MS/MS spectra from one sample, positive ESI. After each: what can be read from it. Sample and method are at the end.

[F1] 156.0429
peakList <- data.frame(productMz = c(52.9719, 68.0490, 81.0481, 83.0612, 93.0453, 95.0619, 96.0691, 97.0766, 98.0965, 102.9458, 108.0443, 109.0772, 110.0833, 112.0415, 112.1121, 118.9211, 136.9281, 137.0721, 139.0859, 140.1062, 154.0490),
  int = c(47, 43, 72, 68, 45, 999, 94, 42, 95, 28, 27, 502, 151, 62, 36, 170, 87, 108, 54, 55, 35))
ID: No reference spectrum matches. Formula: undetermined. tR 0.2 min.

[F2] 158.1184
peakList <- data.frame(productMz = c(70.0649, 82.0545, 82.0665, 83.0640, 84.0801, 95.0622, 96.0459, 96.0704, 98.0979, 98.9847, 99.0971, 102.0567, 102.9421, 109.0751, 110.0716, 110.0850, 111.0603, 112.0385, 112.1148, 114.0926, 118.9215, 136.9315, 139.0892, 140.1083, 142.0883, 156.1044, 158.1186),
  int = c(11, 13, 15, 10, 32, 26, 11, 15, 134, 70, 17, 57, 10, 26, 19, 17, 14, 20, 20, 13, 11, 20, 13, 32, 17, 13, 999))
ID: Ion formula probably C8H16NO2+. A better scan would help confirm this. tR 0.3 min.

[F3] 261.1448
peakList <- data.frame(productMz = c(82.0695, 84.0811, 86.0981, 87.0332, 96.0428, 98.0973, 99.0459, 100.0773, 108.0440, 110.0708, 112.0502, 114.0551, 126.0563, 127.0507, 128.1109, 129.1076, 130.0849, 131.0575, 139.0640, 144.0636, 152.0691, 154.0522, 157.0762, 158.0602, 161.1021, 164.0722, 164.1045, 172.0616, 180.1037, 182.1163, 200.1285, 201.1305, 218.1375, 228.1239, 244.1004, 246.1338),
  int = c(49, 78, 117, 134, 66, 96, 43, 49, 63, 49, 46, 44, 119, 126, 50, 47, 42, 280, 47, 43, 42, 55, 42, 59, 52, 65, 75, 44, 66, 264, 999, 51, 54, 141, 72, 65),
  ion = c(NA, "C5H10N+", NA, NA, NA, "C6H12N+", NA, "C5H10NO+", NA, NA, NA, "C5H8NO2+", "C6H8NO2+", "C5H7N2O2+", NA, NA, NA, NA, NA, NA, NA, NA, "C10H9N2+", "C10H8NO+", NA, "C9H10NO2+ (C2H11NO3 lost)", NA, "C7H10NO4+ (C4H11NO lost)", "C10H14NO2+ (CH7NO3 lost)", NA, "C10H18NO3+ (CH3NO2 lost)", NA, NA, NA, NA, NA))
ID: Ion formula probably C11H21N2O5+. Confidence 0.86. tR 0.5 min.

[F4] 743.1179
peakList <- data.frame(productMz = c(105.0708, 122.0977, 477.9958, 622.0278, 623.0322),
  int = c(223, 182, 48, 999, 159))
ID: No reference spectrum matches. Formula: undetermined. Small ions: 122.0977 C8H12N+, 105.0708 C8H9+. tR 0.8 min.

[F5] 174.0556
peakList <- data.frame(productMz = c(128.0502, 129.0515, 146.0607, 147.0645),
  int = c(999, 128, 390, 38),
  ion = c("C9H6N+ (CH2O2 lost)", NA, "C9H8NO+ (CO lost)", NA))
ID: [M+H]+ of C10H7NO2; best candidate, uncertain: 2-quinolinecarboxylic acid, O=C(O)c1ccc2ccccc2n1. Confidence 0.64. tR 1.5 min.
Chance of each structure for C10H7NO2 [M+H]+: 2-quinolinecarboxylic acid, O=C(O)c1ccc2ccccc2n1 (0.64); not listed (0.36)

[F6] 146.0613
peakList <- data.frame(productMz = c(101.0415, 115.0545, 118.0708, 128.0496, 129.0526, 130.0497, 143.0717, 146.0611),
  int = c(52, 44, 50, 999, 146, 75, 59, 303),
  ion = c(NA, NA, NA, "C9H6N+ (H2O lost)", NA, NA, NA, "C9H8NO+ precursor"))
ID: The ion is C9H8NO+. Likely class: Isoquinolines and derivatives. A better scan would help confirm this. Confidence 0.97. tR 1.5 min.

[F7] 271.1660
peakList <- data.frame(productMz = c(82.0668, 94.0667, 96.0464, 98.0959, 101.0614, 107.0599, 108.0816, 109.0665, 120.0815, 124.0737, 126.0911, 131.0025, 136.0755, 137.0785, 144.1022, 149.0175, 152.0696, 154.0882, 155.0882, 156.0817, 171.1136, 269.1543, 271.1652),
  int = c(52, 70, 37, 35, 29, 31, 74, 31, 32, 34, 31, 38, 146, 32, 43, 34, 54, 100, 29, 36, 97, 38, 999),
  ion = c(NA, "C6H8N+", NA, NA, NA, NA, "C7H10N+", "C7H9O+", "C8H10N+", NA, NA, NA, "C8H10NO+", NA, "C7H14NO2+", NA, NA, "C8H12NO2+", NA, "C11H10N+", "C8H15N2O2+", NA, "C13H23N2O4+ precursor"))
ID: Ion formula probably C13H23N2O4+. A better scan would help confirm this. Confidence 0.73. tR 2.4 min.

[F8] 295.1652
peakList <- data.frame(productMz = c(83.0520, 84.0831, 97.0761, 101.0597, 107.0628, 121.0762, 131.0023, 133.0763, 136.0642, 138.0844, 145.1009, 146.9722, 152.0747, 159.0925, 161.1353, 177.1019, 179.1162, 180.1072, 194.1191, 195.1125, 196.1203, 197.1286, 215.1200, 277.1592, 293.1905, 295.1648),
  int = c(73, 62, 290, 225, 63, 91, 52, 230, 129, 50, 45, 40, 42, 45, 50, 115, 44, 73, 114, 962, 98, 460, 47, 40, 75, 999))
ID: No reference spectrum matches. Formula: undetermined. Small ions: 133.0763 C8H9N2+, 121.0762 C7H9N2+, 97.0761 C5H9N2+. tR 2.6 min.

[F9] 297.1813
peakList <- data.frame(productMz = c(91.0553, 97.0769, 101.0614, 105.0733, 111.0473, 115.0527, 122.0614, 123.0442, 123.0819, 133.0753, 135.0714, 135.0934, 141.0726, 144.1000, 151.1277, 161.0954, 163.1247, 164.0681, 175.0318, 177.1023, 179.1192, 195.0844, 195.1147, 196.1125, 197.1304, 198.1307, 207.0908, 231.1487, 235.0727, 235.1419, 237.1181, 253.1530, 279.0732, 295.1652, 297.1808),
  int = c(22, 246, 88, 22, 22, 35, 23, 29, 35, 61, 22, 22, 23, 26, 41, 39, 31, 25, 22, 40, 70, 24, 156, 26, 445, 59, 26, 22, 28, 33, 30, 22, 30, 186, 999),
  ion = c("C7H7+", "C5H9N2+", NA, NA, NA, NA, "C7H8NO+", "C7H7O2+", "C8H11O+", NA, NA, "C8H11N2+", NA, NA, NA, NA, "C10H15N2+", NA, NA, NA, "C10H15N2O+", NA, "C10H15N2O2+", "C14H14N+", "C10H17N2O2+", NA, NA, NA, NA, NA, NA, NA, NA, NA, "C15H25N2O4+ precursor"))
ID: Ion formula probably C15H25N2O4+. Another ion of the same compound would help confirm this. Confidence 0.53. tR 2.6 min.

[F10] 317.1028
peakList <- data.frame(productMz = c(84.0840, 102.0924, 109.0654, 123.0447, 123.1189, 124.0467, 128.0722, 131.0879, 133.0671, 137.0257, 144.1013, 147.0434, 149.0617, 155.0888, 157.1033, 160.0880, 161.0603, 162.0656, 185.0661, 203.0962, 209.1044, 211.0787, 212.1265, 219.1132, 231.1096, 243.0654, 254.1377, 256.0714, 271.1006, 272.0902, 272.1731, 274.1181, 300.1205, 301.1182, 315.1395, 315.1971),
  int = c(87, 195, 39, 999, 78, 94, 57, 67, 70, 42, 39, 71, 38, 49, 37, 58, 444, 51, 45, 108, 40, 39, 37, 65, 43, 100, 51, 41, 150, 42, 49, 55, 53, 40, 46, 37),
  ion = c(NA, NA, NA, "C7H7O2+", NA, NA, NA, NA, NA, NA, NA, NA, NA, NA, NA, NA, "C10H9O2+", NA, NA, NA, NA, NA, NA, NA, NA, "C14H11O4+ (C3H6O2 lost)", NA, NA, NA, NA, NA, NA, NA, NA, NA, NA))
ID: Ion formula probably C17H17O6+. Confidence 0.89. tR 2.7 min.

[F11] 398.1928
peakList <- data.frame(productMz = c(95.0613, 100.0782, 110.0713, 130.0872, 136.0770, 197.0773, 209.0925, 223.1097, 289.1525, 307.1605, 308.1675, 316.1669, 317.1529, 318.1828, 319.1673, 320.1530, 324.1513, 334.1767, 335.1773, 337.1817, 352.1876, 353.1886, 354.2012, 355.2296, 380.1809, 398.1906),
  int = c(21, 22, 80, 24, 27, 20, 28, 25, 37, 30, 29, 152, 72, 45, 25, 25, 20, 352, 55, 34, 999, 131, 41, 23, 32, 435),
  ion = c(NA, NA, "C5H8N3+", NA, NA, NA, NA, NA, NA, NA, NA, "C17H22N3O3+ (CH6O4 lost)", "C17H21N2O4+ (CH7NO3 lost)", "C17H24N3O3+ (CH4O4 lost)", NA, NA, NA, "C17H24N3O4+ (CH2O2 + H2O lost)", NA, NA, "C17H26N3O5+ (CH2O2 lost)", NA, NA, NA, NA, "C18H28N3O7+ precursor"))
ID: Ion formula probably C18H28N3O7+. Confidence 0.64. tR 2.7 min.

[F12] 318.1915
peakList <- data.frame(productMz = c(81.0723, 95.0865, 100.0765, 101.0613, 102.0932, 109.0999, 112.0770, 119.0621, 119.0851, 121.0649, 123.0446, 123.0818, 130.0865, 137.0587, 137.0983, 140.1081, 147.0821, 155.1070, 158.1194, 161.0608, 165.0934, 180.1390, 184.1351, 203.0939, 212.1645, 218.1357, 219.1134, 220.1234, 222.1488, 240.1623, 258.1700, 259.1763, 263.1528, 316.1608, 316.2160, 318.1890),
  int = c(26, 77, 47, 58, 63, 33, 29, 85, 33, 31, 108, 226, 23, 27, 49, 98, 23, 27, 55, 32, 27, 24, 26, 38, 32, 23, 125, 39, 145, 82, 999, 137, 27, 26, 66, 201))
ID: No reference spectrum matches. Formula: undetermined. Small ions: 158.1194 C8H16NO2+, 140.1081 C8H14NO+, 123.0818 C8H11O+, 95.0865 C7H11+. tR 2.7 min.

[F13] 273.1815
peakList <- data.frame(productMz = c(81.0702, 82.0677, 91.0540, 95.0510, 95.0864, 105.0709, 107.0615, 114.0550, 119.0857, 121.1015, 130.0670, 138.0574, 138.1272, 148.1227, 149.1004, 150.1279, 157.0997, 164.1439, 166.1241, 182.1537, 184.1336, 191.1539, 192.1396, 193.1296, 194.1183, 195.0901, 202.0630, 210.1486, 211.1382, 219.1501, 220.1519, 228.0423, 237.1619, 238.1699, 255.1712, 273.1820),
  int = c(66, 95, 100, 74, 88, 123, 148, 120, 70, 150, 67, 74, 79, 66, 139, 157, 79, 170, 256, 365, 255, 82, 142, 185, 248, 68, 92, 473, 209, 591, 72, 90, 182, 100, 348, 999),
  ion = c("C6H9+", NA, "C7H7+", NA, "C7H11+", "C8H9+", "C6H7N2+", "C5H8NO2+", "C9H11+", "C9H13+", NA, NA, NA, NA, NA, "C10H16N+", NA, "C11H18N+", "C10H16NO+", NA, "C10H18NO2+ (C3H7NO2 lost)", NA, "C12H18NO+ (CH7NO3 lost)", NA, "C11H16NO2+ (C2H9NO2 lost)", "C10H13NO3+•", NA, NA, NA, "C13H19N2O+ (3 H2O lost)", NA, NA, "C13H21N2O2+ (2 H2O lost)", "C13H22N2O2+•", "C13H23N2O3+ (H2O lost)", "C13H25N2O4+ precursor"))
ID: Ion formula probably C13H25N2O4+. Confidence 0.74. tR 2.9 min.

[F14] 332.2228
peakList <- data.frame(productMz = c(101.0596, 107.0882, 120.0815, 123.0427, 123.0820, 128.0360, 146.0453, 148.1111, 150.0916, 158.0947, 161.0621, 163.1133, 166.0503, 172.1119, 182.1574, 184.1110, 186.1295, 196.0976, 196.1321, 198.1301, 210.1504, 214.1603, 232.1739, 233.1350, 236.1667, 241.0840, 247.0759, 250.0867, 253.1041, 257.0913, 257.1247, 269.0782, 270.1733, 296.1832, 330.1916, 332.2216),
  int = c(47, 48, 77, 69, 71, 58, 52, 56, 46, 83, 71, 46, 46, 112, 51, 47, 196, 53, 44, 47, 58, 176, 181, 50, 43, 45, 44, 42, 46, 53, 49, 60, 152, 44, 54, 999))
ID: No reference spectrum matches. Formula: undetermined. Small ions: 163.1133 C11H15O+, 123.0820 C8H11O+, 120.0815 C8H10N+. tR 2.9 min.

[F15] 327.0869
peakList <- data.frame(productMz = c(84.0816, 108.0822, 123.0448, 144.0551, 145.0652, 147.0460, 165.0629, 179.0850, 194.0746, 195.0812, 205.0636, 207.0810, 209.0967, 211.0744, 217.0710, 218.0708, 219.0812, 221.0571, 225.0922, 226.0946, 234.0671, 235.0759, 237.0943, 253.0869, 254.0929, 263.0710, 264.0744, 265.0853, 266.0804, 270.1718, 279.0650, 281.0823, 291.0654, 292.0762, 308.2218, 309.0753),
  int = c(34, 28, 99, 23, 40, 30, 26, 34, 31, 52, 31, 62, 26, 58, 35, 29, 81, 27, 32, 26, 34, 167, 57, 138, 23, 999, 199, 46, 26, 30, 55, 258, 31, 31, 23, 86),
  ion = c(NA, NA, "C7H7O2+", NA, "C10H9O+", NA, NA, NA, NA, "C14H11O+", NA, "C15H11O+", NA, NA, NA, NA, "C16H11O+", NA, NA, NA, NA, "C16H11O2+ (C2H4O4 lost)", NA, "C16H13O3+ (C2H2O3 lost)", NA, "C17H11O3+ (CH2O2 + H2O lost)", NA, NA, NA, NA, NA, "C17H13O4+ (CH2O2 lost)", NA, NA, NA, NA))
ID: Likely formula C18H14O6 ([M+H]+, ion C18H15O6+). Confidence 0.84. tR 3.0 min.

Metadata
Source: Ceratotherium simum simum
MS platform: maXis
Preparation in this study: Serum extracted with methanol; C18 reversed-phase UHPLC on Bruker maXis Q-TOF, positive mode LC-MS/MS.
Sample metadata: material: serum; extract: methanol
Study: SD Zoo - Rhino serum - 2020
MassIVE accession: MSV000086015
